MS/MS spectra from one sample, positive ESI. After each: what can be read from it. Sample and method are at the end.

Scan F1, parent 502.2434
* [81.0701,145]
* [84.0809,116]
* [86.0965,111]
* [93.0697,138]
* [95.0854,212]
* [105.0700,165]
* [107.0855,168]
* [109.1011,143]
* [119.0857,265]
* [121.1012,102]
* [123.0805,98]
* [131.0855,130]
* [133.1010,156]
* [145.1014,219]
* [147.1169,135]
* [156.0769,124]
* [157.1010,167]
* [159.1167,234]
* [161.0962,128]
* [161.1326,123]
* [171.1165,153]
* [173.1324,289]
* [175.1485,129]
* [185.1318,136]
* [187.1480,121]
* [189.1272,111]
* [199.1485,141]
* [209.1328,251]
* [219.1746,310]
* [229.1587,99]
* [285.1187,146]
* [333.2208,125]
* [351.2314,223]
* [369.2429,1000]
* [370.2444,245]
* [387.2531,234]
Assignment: Likely formula C24H36O8S ([M+NH4]+, ion C24H40NO8S+). Class: Steroids and steroid derivatives. (p = 0.92). Observed at 207 s.

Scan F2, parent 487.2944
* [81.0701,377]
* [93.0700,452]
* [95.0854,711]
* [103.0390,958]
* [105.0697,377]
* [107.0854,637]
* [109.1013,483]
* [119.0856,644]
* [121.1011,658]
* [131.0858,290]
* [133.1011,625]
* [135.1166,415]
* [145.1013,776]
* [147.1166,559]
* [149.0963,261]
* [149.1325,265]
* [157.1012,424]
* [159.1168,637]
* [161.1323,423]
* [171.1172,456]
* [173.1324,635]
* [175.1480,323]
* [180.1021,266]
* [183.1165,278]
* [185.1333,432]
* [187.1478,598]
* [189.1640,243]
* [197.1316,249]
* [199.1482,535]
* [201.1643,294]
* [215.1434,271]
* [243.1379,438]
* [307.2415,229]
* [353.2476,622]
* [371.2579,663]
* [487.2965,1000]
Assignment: Small ions: 173.1324 C13H17+, 159.1168 C12H15+, 145.1013 C11H13+, 121.1011 C9H13+, 119.0856 C9H11+, 107.0854 C8H11+, 103.0390 C4H7O3+, 95.0854 C7H11+. Tentative formulas, best first: C31H39N2O3+ 0.20. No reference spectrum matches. Observed at 212 s.

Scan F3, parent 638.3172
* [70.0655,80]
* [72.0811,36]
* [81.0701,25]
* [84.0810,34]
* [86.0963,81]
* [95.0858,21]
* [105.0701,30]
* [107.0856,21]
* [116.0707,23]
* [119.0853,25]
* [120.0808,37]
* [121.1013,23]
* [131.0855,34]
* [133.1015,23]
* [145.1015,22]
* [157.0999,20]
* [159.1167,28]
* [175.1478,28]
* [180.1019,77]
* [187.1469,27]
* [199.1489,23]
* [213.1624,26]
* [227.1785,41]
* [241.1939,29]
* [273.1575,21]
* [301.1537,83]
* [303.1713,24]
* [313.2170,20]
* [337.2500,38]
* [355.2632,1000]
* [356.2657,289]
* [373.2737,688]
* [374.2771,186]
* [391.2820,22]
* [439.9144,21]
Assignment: Small ions: 86.0963 C5H12N+, 70.0655 C4H8N+. No formula scored well. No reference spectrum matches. Observed at 215 s.

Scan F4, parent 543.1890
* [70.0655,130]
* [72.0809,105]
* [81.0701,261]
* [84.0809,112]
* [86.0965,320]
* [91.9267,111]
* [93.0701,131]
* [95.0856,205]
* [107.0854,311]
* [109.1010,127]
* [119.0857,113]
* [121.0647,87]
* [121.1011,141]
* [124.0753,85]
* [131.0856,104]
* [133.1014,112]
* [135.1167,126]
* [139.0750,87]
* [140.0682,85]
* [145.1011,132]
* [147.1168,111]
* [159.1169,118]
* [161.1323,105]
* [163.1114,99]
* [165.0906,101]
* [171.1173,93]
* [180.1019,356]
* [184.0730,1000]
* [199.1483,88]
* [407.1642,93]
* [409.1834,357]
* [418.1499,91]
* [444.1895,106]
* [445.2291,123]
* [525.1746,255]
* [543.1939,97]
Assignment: Small ions: 145.1011 C11H13+, 121.1011 C9H13+, 107.0854 C8H11+, 95.0856 C7H11+, 93.0701 C7H9+, 86.0965 C5H12N+, 81.0701 C6H9+, 70.0655 C4H8N+. Tentative formulas, best first: C34H27N2O5+ 0.23. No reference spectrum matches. Observed at 218 s.

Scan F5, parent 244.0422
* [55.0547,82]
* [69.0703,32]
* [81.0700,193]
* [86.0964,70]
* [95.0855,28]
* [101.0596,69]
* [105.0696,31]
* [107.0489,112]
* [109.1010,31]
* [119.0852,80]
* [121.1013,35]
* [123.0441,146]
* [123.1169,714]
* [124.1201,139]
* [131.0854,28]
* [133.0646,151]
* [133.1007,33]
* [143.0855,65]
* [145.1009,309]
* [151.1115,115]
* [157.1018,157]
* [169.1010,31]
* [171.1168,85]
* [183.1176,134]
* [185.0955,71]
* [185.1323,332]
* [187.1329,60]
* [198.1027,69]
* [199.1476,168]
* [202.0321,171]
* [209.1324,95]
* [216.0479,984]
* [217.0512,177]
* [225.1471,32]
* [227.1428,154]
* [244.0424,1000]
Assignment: Precursor loses CO to 216.0479, C2H2O to 202.0321. Best ion formula, uncertain: C13H10NO2S+. This scan alone may not settle the call. Observed at 219 s.

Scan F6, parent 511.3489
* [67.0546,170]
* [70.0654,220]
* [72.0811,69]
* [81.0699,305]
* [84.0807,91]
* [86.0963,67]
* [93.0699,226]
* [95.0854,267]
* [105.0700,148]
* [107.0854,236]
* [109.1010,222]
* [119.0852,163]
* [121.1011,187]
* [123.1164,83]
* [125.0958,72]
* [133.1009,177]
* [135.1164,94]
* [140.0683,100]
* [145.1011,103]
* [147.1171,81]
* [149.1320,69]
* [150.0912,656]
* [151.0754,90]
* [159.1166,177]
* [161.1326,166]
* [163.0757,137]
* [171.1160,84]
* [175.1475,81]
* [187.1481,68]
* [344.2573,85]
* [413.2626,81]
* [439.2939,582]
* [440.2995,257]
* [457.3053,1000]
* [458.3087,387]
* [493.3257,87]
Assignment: Small ions: 159.1166 C12H15+, 121.1011 C9H13+, 109.1010 C8H13+, 107.0854 C8H11+, 95.0854 C7H11+, 93.0699 C7H9+, 81.0699 C6H9+, 70.0654 C4H8N+. Tentative formulas, best first: C24H52N2O7P+ 0.08. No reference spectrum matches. Observed at 237 s.

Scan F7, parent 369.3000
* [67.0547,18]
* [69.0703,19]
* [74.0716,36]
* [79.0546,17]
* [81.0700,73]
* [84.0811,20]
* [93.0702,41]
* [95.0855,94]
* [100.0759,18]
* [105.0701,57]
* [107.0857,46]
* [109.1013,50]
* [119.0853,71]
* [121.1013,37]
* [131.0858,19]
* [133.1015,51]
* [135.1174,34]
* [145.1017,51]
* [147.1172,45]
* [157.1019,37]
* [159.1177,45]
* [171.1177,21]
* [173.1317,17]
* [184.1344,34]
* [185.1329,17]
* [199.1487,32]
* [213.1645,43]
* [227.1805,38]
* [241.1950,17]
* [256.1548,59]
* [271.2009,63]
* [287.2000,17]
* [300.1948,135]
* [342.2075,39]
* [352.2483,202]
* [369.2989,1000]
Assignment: Best ion formula, uncertain: C22H41O4+. (p = 0.55). Observed at 238 s.

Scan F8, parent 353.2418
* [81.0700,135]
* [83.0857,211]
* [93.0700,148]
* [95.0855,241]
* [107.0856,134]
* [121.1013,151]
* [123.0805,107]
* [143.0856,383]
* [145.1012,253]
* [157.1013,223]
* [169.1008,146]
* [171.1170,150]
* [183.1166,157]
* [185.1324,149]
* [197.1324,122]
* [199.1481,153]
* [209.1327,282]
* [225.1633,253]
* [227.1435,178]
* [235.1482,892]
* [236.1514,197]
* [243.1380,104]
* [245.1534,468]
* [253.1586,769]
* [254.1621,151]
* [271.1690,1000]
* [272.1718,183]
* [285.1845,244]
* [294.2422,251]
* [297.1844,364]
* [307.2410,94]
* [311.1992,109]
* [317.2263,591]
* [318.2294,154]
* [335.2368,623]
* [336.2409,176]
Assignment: Small ions: 145.1012 C11H13+, 143.0856 C11H11+, 121.1013 C9H13+, 107.0856 C8H11+, 95.0855 C7H11+, 93.0700 C7H9+, 83.0857 C6H11+, 81.0700 C6H9+. Tentative formulas, best first: C19H33N2O4+ 0.10. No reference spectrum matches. Observed at 239 s.

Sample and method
Organism: Mus musculus
Instrument: Q Exactive
Study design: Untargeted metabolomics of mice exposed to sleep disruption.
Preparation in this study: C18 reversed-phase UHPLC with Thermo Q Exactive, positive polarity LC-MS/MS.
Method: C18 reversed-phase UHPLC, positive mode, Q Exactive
Strain: C57BL/6N
Treatment: sleep disruption (group not specified)
Dataset: ONR MouseStudy
